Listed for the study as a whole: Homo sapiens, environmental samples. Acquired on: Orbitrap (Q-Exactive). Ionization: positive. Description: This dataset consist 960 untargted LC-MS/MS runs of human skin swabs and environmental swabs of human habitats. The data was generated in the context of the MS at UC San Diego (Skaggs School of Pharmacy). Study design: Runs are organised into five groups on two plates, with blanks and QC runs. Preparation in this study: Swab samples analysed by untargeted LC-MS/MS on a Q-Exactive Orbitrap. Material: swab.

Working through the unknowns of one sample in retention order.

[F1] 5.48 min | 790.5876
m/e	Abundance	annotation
85.1017	23	C6H13+
87.0445	15	C4H7O2+
89.0601	100	C4H9O2+
90.0634	4
117.0911	12	C6H13O2+
131.0702	5	C6H11O3+
133.0859	66	C6H13O3+
134.0892	4
177.1119	21	C8H17O4+
221.1381	5	C10H21O5+
693.4747	43
694.4781	22
790.5904	5	C39H84NO14+ precursor
Assignment: Tentatively CCCCCCCCCCCCCOCCOCCOCCOCCOCCOCCOCCOCCOCCOCCOCCOCCOCCO or a related isomer (C39H80O14, [M+NH4]+). Class: Organooxygen compounds.
Candidates for C39H80O14 [M+NH4]+, with the chance of each: CCCCCCCCCCCCCOCCOCCOCCOCCOCCOCCOCCOCCOCCOCCOCCOCCOCCO: 0.34; CC(C)CCCCCCCCCCOCCOCCOCCOCCOCCOCCOCCOCCOCCOCCOCCOCCOCCO: 0.05; other: 0.61

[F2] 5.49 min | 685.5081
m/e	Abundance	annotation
83.0861	4	C6H11+
85.1017	24	C6H13+
87.0445	11	C4H7O2+
89.0602	100	C4H9O2+
90.0634	4
97.1016	5	C7H13+
117.0911	9	C6H13O2+
133.0859	63	C6H13O3+
134.0892	4
177.1120	17	C8H17O4+
605.4227	45
606.4260	19
Assignment: Likely formula C35H72O12 ([M+H]+, ion C35H73O12+). Class: Organooxygen compounds. A better scan would help confirm this.
Candidates for C35H72O12 [M+H]+, with the chance of each: CCCCCCCCCCCCCOCCOCCOCCOCCOCCOCCOCCOCCOCCOCCOCCO: 0.30; CC(C)CCCCCCCCCCOCCOCCOCCOCCOCCOCCOCCOCCOCCOCCOCCO: 0.07; other: 0.63

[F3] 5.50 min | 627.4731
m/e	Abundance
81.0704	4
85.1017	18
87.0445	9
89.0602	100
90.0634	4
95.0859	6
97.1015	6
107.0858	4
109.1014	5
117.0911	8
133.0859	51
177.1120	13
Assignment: Small ions: 133.0859 C6H13O3+, 117.0911 C6H13O2+, 97.1015 C7H13+, 95.0859 C7H11+, 89.0602 C4H9O2+, 87.0445 C4H7O2+, 85.1017 C6H13+. Often a marker: 133.0859 (polyethylene glycol unit), 89.0602 (polyethylene glycol unit); isomers are possible. No formula scored well. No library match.

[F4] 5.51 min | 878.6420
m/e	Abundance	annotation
85.1017	20	C6H13+
87.0446	18	C4H7O2+
89.0602	100	C4H9O2+
117.0912	13	C6H13O2+
131.0703	6	C6H11O3+
133.0859	62	C6H13O3+
177.1120	20	C8H17O4+
Assignment: Likely formula C43H88O16 ([M+NH4]+, ion C43H92NO16+).
Candidates for C43H88O16 [M+NH4]+, with the chance of each: CCCCCCCCCCCCCOCCOCCOCCOCCOCCOCCOCCOCCOCCOCCOCCOCCOCCOCCOCCO: 0.36; CC(C)CCCCCCCCCCOCCOCCOCCOCCOCCOCCOCCOCCOCCOCCOCCOCCOCCOCCOCCO: 0.07; other: 0.57

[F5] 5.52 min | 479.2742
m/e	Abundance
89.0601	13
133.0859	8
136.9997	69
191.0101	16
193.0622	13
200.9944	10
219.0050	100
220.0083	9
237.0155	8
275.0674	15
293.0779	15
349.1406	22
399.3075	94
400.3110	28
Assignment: Neutral losses: HPO3 to 399.3075. Small ions: 133.0859 C6H13O3+, 89.0601 C4H9O2+. No formula scored well. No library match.

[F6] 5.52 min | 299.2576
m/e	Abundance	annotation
81.0704	93	C6H9+
83.0861	90	C6H11+
95.0859	97	C7H11+
97.1016	100	C7H13+
109.1014	73	C8H13+
111.1171	51	C8H15+
121.1013	31	C9H13+
123.1169	46	C9H15+
133.1012	40	C10H13+
135.1167	26	C10H15+
141.1273	46	C9H17O+
245.2262	45	C18H29+
263.2365	32	C18H31O+
299.2589	51	C18H35O3+ precursor
Assignment: Likely formula C18H34O3 ([M+H]+, ion C18H35O3+).
Candidates for C18H34O3 [M+H]+, with the chance of each: FA 18:1+1O, CCCCCCCCC1OC1CCCCCCCC(=O)O: 0.31; 10-Oxooctadecanoic acid, CCCCCCCCC(=O)CCCCCCCCC(=O)O: 0.05; 12-Oxooctadecanoic acid, CCCCCCC(=O)CCCCCCCCCCC(=O)O: 0.04; other: 0.60

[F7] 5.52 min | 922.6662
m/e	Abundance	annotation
85.1017	20	C6H13+
87.0446	20	C4H7O2+
89.0602	100	C4H9O2+
117.0912	14	C6H13O2+
131.0704	6	C6H11O3+
133.0859	60	C6H13O3+
134.0892	4
177.1120	20	C8H17O4+
183.2106	4	C13H27+
Assignment: Likely formula C45H92O17 ([M+NH4]+, ion C45H96NO17+). Class: Organooxygen compounds.
Candidates for C45H92O17 [M+NH4]+, with the chance of each: CCCCCCCCCCOCC(C)OCC(C)OCC(C)OCCOCCOCCOCCOCCOCCOCCOCCOCCOCCOCCOCCOCCO (in silico): 0.17; other: 0.83

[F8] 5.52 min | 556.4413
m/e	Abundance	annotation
85.1017	17	C6H13+
87.0445	5	C4H7O2+
89.0602	100	C4H9O2+
90.0634	5
97.1015	4	C7H13+
117.0912	6	C6H13O2+
133.0859	54	C6H13O3+
177.1119	18	C8H17O4+
257.2470	8	C16H33O2+
301.2734	4	C18H37O3+
371.2269	5	C16H35O9+
539.4147	10	C28H59O9+
Assignment: Tentatively Octaethylene glycol monododecyl ether, CCCCCCCCCCCCOCCOCCOCCOCCOCCOCCOCCOCCO or a related isomer (C28H58O9, [M+NH4]+). Class: Organooxygen compounds.
Candidates for C28H58O9 [M+NH4]+, with the chance of each: Octaethylene glycol monododecyl ether, CCCCCCCCCCCCOCCOCCOCCOCCOCCOCCOCCOCCO: 0.58; other: 0.42

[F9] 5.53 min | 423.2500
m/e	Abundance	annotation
89.0602	12	C4H9O2+
133.0859	7	C6H13O3+
152.9946	19	C3H6O5P+
162.9789	20	C4H4O5P+
180.9894	100	C4H6O6P+
181.9927	5
199.0000	5	C4H8O7P+
237.0519	14	C8H14O6P+
311.1250	4	C12H24O7P+
Assignment: Likely dibutyl 2-dibutoxyphosphorylbutanedioate, CCCCOC(=O)CC(C(=O)OCCCC)P(=O)(OCCCC)OCCCC (C20H39O7P, [M+H]+).
Candidates for C20H39O7P [M+H]+, with the chance of each: dibutyl 2-dibutoxyphosphorylbutanedioate, CCCCOC(=O)CC(C(=O)OCCCC)P(=O)(OCCCC)OCCCC: 0.75; other: 0.25

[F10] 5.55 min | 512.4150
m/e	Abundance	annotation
85.1017	18	C6H13+
89.0602	100	C4H9O2+
90.0635	5
117.0912	6	C6H13O2+
133.0859	58	C6H13O3+
134.0892	4
177.1120	19	C8H17O4+
257.2471	7	C16H33O2+
301.2731	5
327.2007	8	C14H31O8+
495.3887	13	C26H55O8+
496.3925	5
Assignment: Likely Dodecylheptaglycol, CCCCCCCCCCCCOCCOCCOCCOCCOCCOCCOCCO or a close isomer (C26H54O8, [M+NH4]+). Class: Organooxygen compounds.
Candidates for C26H54O8 [M+NH4]+, with the chance of each: Dodecylheptaglycol, CCCCCCCCCCCCOCCOCCOCCOCCOCCOCCOCCO: 0.70; other: 0.30

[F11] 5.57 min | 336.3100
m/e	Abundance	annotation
85.1017	17	C6H13+
89.0602	100
90.0634	6
107.0705	5	C4H11O3+
133.0859	30
151.0964	69	C6H15O4+
152.0997	6
319.2839	21	C18H39O4+
320.2873	5
Assignment: Likely Triethylene Glycol Monododecyl Ether, CCCCCCCCCCCCOCCOCCOCCO or a close isomer (C18H38O4, [M+NH4]+). Class: Organooxygen compounds.
Candidates for C18H38O4 [M+NH4]+, with the chance of each: Triethylene Glycol Monododecyl Ether, CCCCCCCCCCCCOCCOCCOCCO: 0.72; 2-[2-[2-(10-methylundecoxy)ethoxy]ethoxy]ethanol, CC(C)CCCCCCCCCOCCOCCOCCO: 0.06; 2-[2-[2-(3-methylundecoxy)ethoxy]ethoxy]ethanol, CCCCCCCCC(C)CCOCCOCCOCCO: 0.05; 2-[2-[2-(9-methylundecoxy)ethoxy]ethoxy]ethanol, CCC(C)CCCCCCCCOCCOCCOCCO: 0.04; 2-[2-[2-(5-methylundecoxy)ethoxy]ethoxy]ethanol, CCCCCCC(C)CCCCOCCOCCOCCO: 0.03; other: 0.10

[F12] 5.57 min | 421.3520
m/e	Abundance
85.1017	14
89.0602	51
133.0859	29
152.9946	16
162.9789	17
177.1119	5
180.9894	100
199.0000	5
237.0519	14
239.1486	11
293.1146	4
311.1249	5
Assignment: Likely formula C23H48O6 ([M+H]+, ion C23H49O6+). Much of the strong signal is not assigned to this ion.

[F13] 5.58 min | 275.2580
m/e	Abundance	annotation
85.1017	28	C6H13+
89.0602	100
90.0634	5
107.0706	80	C4H11O3+
108.0738	4
Assignment: Likely 2-(2-dodecoxyethoxy)ethanol, CCCCCCCCCCCCOCCOCCO or a close isomer (C16H34O3, [M+H]+). Class: Organooxygen compounds.
Candidates for C16H34O3 [M+H]+, with the chance of each: 2-(2-dodecoxyethoxy)ethanol, CCCCCCCCCCCCOCCOCCO: 0.76; other: 0.24

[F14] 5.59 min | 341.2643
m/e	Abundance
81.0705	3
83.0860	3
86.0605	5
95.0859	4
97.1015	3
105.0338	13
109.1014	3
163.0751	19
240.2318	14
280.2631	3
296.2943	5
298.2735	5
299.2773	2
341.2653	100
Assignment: Ion formula probably C18H38NaO4+. This ion alone may not settle the call.

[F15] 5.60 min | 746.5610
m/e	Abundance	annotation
85.1017	18	C6H13+
87.0445	12	C4H7O2+
89.0602	100	C4H9O2+
90.0634	4
117.0911	10	C6H13O2+
133.0859	60	C6H13O3+
134.0892	4
177.1120	20	C8H17O4+
221.1378	4	C10H21O5+
Assignment: Tentatively CCCCCCCCCCCCCOCCOCCOCCOCCOCCOCCOCCOCCOCCOCCOCCOCCO or a related isomer (C37H76O13, [M+NH4]+).
Candidates for C37H76O13 [M+NH4]+, with the chance of each: CCCCCCCCCCCCCOCCOCCOCCOCCOCCOCCOCCOCCOCCOCCOCCOCCO: 0.37; CC(C)CCCCCCCCCCOCCOCCOCCOCCOCCOCCOCCOCCOCCOCCOCCOCCO: 0.04; other: 0.59
